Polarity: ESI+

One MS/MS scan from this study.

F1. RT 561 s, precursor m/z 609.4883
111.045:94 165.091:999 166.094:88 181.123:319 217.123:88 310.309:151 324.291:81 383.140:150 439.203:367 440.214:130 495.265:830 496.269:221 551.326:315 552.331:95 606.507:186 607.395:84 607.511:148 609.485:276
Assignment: Tentative composition C40H65O4+. Some main peaks are unassigned, so the spectrum may be mixed.
